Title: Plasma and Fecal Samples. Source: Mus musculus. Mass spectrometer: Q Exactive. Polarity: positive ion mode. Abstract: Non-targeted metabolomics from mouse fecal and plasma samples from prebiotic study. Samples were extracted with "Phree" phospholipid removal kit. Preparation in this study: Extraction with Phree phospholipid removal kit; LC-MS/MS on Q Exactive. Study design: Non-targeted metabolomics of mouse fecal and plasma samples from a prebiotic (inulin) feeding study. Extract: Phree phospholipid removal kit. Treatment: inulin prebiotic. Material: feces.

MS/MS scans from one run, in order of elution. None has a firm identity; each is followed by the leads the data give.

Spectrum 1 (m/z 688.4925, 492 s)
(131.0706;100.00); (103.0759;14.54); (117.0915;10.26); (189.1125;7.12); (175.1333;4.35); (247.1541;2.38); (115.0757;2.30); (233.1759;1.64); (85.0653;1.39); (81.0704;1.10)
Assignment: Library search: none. Tentative formulas, best first: C37H71NO8P+ 0.71. If right, neutral C37H70NO8P, [M+H]+. If C37H71NO8P+: main product ions: 189.1125 C9H17O4+, 175.1333 C9H19O3+, 131.0706 C6H11O3+, 117.0915 C6H13O2+, 103.0759 C5H11O2+.

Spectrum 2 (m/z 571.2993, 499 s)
(145.0609;100.00) "C5H9N2O3+"; (399.2856;39.14) "C21H39N2O5+"; (116.0346;16.08) "C4H6NO3+"; (381.2750;14.39) "C21H37N2O4+"; (106.0503;8.70) "C3H8NO3+"; (173.0211;7.21) "C3H10O6P+"; (88.0399;6.81) "C3H6NO2+"; (187.0714;4.68) "C7H11N2O4+"; (98.9847;4.15) "H4O4P+"; (260.0531;3.80); (242.0427;2.30); (363.2644;1.63); (312.2535;1.62); (237.2210;1.21)
Assignment: Tentative composition C24H48N2O11P+. Likely class: Carboxylic acids and derivatives. (p = 0.66)

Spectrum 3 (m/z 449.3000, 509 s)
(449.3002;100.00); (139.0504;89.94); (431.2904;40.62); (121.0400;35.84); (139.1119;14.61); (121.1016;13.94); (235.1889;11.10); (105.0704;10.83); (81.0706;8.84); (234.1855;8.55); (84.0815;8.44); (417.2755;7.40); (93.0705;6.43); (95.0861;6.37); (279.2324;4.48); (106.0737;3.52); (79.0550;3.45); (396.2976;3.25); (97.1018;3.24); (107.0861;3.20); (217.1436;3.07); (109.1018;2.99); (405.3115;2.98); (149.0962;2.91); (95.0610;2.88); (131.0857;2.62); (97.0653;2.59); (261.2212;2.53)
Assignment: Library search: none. Tentative formulas, best first: C25H41N2O5+ 0.76. If C25H41N2O5+: peaks explained: 431.2904 C25H39N2O4+, 417.2755 C24H37N2O4+, 279.2324 C18H31O2+, 234.1855 C15H24NO+, 139.1119 C9H15O+, 139.0504 C6H7N2O2+, 121.1016 C9H13+, 121.0400 C6H5N2O+, 105.0704 C8H9+, 95.0861 C7H11+, 93.0705 C7H9+, 84.0815 C5H10N+, 81.0706 C6H9+. Mass differences fit H2O to 431.2904.

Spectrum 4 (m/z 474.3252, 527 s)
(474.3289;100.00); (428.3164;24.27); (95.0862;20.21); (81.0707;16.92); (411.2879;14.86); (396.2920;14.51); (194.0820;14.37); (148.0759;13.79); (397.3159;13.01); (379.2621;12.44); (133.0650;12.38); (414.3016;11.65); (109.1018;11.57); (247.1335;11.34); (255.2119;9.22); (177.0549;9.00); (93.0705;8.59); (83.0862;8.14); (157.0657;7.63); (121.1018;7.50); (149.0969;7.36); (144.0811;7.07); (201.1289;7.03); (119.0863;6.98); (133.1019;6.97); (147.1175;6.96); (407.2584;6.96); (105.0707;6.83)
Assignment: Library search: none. Formula: undetermined. Small ions: 149.0969 C10H13O+, 147.1175 C11H15+, 144.0811 C10H10N+, 133.1019 C10H13+, 121.1018 C9H13+, 119.0863 C9H11+, 109.1018 C8H13+, 105.0707 C8H9+, 95.0862 C7H11+, 93.0705 C7H9+, 83.0862 C6H11+, 81.0707 C6H9+.

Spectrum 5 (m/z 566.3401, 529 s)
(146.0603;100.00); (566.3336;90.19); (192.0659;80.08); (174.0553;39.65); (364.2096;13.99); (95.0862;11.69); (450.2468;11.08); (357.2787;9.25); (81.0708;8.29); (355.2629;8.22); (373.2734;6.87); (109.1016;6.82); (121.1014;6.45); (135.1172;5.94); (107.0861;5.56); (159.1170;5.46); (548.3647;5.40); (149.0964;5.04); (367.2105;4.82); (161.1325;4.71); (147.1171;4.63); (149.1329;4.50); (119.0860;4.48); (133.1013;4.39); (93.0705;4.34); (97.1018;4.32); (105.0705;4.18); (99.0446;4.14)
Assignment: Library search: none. Formula: undetermined. Small ions: 159.1170 C12H15+, 149.0964 C10H13O+, 135.1172 C10H15+, 121.1014 C9H13+, 109.1016 C8H13+, 107.0861 C8H11+, 95.0862 C7H11+, 81.0708 C6H9+.

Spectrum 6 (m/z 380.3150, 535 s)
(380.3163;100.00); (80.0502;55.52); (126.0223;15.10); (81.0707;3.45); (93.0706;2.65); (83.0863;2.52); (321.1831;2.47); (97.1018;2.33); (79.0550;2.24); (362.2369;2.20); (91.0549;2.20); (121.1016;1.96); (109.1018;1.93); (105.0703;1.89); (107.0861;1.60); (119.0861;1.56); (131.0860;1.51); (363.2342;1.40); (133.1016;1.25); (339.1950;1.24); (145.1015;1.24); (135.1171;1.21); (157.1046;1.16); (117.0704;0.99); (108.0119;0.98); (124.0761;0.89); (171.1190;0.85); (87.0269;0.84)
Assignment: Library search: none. Tentative formulas, best first: C23H42NO3+ 0.83. If right, neutral C23H41NO3, [M+H]+. If C23H42NO3+: fragment formulas: 97.1018 C7H13+, 93.0706 C7H9+, 83.0863 C6H11+, 81.0707 C6H9+, 80.0502 C5H6N+, 79.0550 C6H7+.

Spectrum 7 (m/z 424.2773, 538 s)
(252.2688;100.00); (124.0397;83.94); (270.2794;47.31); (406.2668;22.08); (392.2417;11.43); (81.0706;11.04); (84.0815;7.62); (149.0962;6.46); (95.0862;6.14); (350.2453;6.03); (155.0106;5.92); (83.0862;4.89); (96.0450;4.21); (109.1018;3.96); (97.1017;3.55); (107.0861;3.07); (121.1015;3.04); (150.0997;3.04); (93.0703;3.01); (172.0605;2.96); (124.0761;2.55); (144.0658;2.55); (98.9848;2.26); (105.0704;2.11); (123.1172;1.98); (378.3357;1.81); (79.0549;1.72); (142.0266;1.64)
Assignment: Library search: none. Formula: undetermined. Mass differences fit H2O to 406.2668. Small ions: 149.0962 C10H13O+, 124.0397 C6H6NO2+, 95.0862 C7H11+, 84.0815 C5H10N+, 81.0706 C6H9+.

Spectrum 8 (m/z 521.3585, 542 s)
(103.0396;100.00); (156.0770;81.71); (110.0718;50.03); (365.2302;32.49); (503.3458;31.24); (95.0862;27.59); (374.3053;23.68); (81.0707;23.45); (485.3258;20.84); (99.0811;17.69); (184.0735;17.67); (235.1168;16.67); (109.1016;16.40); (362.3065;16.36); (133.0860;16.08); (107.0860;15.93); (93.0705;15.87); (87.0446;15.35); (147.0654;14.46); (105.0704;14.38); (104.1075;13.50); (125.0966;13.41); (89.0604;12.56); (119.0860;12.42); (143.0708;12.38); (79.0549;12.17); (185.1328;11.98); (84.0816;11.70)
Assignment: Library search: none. Formula: undetermined. Small ions: 156.0770 C6H10N3O2+, 143.0708 C7H11O3+, 125.0966 C8H13O+, 119.0860 C9H11+, 110.0718 C5H8N3+, 109.1016 C8H13+, 107.0860 C8H11+, 105.0704 C8H9+, 104.1075 C5H14NO+, 103.0396 C4H7O3+, 99.0811 C6H11O+, 95.0862 C7H11+, 93.0705 C7H9+, 89.0604 C4H9O2+, 87.0446 C4H7O2+, 84.0816 C5H10N+, 81.0707 C6H9+, 79.0549 C6H7+.

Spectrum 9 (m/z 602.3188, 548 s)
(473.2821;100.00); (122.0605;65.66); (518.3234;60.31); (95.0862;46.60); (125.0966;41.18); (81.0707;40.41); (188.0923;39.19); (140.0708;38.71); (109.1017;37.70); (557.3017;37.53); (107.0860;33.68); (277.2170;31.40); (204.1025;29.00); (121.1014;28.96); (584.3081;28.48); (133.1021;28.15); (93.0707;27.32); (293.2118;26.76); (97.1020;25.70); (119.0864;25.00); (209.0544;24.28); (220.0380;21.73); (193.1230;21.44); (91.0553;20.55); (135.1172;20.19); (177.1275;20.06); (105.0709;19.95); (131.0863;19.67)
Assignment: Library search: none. Formula: undetermined. Mass differences fit H2O to 584.3081. Small ions: 140.0708 C7H10NO2+, 135.1172 C10H15+, 133.1021 C10H13+, 131.0863 C10H11+, 125.0966 C8H13O+, 122.0605 C7H8NO+, 121.1014 C9H13+, 119.0864 C9H11+, 109.1017 C8H13+, 107.0860 C8H11+, 97.1020 C7H13+, 95.0862 C7H11+, 93.0707 C7H9+, 81.0707 C6H9+.

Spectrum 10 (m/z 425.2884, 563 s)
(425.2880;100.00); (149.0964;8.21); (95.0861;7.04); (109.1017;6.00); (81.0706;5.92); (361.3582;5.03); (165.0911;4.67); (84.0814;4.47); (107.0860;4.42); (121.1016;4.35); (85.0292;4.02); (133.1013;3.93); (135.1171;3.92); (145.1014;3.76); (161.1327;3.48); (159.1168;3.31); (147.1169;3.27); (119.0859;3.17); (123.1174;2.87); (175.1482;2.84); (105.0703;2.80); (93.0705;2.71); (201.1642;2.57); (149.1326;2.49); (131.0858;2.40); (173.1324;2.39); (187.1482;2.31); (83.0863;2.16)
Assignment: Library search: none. Formula: undetermined. Small ions: 173.1324 C13H17+, 161.1327 C12H17+, 159.1168 C12H15+, 149.1326 C11H17+, 149.0964 C10H13O+, 147.1169 C11H15+, 145.1014 C11H13+, 135.1171 C10H15+, 133.1013 C10H13+, 131.0858 C10H11+, 123.1174 C9H15+, 121.1016 C9H13+, 119.0859 C9H11+, 109.1017 C8H13+, 107.0860 C8H11+, 105.0703 C8H9+, 95.0861 C7H11+, 93.0705 C7H9+, 85.0292 C4H5O2+, 84.0814 C5H10N+, 83.0863 C6H11+, 81.0706 C6H9+.

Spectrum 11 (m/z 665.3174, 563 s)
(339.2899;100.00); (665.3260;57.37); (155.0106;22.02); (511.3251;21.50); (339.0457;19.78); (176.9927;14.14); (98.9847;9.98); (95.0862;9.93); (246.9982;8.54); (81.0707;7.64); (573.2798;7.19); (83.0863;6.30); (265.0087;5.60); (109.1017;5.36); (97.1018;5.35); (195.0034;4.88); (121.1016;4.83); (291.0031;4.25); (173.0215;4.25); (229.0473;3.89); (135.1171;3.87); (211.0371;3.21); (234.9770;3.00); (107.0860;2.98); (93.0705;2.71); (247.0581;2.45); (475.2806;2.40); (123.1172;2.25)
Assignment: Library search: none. Formula: undetermined. Small ions: 109.1017 C8H13+, 97.1018 C7H13+, 95.0862 C7H11+, 83.0863 C6H11+, 81.0707 C6H9+.

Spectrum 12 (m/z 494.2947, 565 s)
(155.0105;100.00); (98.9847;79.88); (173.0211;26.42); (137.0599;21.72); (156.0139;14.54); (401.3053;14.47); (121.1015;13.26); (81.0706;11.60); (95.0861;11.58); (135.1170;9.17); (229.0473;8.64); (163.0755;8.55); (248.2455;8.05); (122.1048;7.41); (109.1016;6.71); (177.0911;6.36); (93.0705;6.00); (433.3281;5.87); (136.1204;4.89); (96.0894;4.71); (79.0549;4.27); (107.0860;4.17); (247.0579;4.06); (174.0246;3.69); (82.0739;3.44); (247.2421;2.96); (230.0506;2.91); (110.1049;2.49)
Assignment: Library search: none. Formula: undetermined. Small ions: 135.1170 C10H15+, 121.1015 C9H13+, 109.1016 C8H13+, 95.0861 C7H11+, 93.0705 C7H9+, 81.0706 C6H9+.

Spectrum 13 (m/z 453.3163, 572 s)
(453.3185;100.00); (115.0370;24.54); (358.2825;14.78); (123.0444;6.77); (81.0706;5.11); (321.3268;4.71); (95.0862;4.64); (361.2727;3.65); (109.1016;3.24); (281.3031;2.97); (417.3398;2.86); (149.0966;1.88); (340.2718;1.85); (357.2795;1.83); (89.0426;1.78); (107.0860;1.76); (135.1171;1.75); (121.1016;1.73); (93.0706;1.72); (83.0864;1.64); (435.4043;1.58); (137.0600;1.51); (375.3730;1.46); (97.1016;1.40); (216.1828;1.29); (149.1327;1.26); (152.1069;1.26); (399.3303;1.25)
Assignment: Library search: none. Formula: undetermined. Mass differences fit HCl to 417.3398. Small ions: 149.1327 C11H17+, 149.0966 C10H13O+, 135.1171 C10H15+, 123.0444 C7H7O2+, 121.1016 C9H13+, 109.1016 C8H13+, 107.0860 C8H11+, 97.1016 C7H13+, 95.0862 C7H11+, 93.0706 C7H9+, 83.0864 C6H11+, 81.0706 C6H9+.

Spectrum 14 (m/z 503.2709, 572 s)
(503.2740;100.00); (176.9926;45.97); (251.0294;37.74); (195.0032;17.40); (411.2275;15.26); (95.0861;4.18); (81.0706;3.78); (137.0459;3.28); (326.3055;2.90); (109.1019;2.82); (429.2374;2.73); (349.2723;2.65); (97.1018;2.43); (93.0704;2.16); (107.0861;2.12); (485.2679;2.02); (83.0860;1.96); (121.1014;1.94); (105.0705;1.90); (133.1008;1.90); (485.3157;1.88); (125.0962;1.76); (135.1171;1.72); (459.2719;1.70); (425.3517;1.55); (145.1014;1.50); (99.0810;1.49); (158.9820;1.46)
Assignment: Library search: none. Formula: undetermined. Small ions: 137.0459 C5H5N4O+, 109.1019 C8H13+, 97.1018 C7H13+, 95.0861 C7H11+, 81.0706 C6H9+.

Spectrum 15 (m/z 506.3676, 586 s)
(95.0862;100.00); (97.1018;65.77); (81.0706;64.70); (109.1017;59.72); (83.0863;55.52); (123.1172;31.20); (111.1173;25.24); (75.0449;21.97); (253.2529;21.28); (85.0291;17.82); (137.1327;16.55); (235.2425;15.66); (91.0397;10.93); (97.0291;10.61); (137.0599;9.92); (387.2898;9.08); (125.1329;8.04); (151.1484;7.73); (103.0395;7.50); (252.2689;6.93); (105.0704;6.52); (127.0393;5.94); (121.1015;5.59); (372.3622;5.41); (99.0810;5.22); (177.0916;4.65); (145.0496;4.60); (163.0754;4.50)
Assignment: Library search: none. Tentative formulas, best first: C26H52NO8+ 0.34. Small ions: 151.1484 C11H19+, 137.1327 C10H17+, 127.0393 C6H7O3+, 125.1329 C9H17+, 123.1172 C9H15+, 121.1015 C9H13+, 111.1173 C8H15+, 109.1017 C8H13+, 105.0704 C8H9+, 103.0395 C4H7O3+, 99.0810 C6H11O+, 97.1018 C7H13+, 97.0291 C5H5O2+, 95.0862 C7H11+, 91.0397 C3H7O3+, 85.0291 C4H5O2+, 83.0863 C6H11+, 81.0706 C6H9+, 75.0449 C3H7O2+.

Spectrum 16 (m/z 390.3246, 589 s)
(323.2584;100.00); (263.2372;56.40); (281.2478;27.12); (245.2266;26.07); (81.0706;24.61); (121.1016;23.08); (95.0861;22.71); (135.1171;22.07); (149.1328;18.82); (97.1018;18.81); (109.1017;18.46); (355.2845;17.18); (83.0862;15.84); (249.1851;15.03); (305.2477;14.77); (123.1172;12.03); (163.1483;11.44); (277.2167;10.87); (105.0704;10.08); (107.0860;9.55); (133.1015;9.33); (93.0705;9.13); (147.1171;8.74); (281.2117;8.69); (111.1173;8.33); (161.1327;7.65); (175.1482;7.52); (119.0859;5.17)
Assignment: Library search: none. Formula: undetermined. Small ions: 163.1483 C12H19+, 161.1327 C12H17+, 149.1328 C11H17+, 147.1171 C11H15+, 135.1171 C10H15+, 133.1015 C10H13+, 123.1172 C9H15+, 121.1016 C9H13+, 119.0859 C9H11+, 111.1173 C8H15+, 109.1017 C8H13+, 107.0860 C8H11+, 105.0704 C8H9+, 97.1018 C7H13+, 95.0861 C7H11+, 93.0705 C7H9+, 83.0862 C6H11+, 81.0706 C6H9+.

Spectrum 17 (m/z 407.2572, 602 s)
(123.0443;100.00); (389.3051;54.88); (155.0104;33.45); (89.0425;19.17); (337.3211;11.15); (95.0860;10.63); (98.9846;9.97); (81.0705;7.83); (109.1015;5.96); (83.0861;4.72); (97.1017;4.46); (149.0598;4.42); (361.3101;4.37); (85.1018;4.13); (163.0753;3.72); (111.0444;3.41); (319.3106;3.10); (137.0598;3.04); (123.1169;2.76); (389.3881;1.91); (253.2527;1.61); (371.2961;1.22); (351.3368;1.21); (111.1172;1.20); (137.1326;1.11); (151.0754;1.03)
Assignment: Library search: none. Formula: undetermined. Small ions: 123.0443 C7H7O2+, 109.1015 C8H13+, 95.0860 C7H11+, 81.0705 C6H9+.

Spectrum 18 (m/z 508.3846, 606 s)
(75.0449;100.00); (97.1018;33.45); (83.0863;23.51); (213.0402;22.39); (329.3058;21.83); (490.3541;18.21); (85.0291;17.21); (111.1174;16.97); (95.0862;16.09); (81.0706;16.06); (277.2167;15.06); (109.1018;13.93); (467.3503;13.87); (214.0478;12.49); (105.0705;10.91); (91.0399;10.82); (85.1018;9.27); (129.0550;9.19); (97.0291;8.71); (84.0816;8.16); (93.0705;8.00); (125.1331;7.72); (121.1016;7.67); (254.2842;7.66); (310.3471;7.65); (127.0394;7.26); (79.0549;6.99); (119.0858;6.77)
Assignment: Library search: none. Tentative formulas, best first: C26H54NO8+ 0.73. If C26H54NO8+: peaks explained: 329.3058 C20H41O3+, 310.3471 C21H44N+, 277.2167 C18H29O2+, 254.2842 C17H36N+, 129.0550 C6H9O3+, 127.0394 C6H7O3+, 125.1331 C9H17+, 121.1016 C9H13+, 119.0858 C9H11+, 111.1174 C8H15+, 109.1018 C8H13+, 105.0705 C8H9+, 97.1018 C7H13+, 97.0291 C5H5O2+, 95.0862 C7H11+, 93.0705 C7H9+, 91.0399 C3H7O3+, 85.1018 C6H13+, 85.0291 C4H5O2+, 83.0863 C6H11+, 81.0706 C6H9+, 79.0549 C6H7+, 75.0449 C3H7O2+.

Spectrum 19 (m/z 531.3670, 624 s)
(531.3677;100.00) "C30H52NaO6+ (precursor)"; (251.1256;50.39) "C12H20NaO4+"; (176.9927;1.15); (251.0305;0.75); (81.0704;0.64); (95.0860;0.63); (105.0702;0.60); (411.3753;0.59); (89.0422;0.56)
Assignment: Tentative composition C30H52NaO6+. Another ion of the same compound would help confirm this. (p = 0.61)
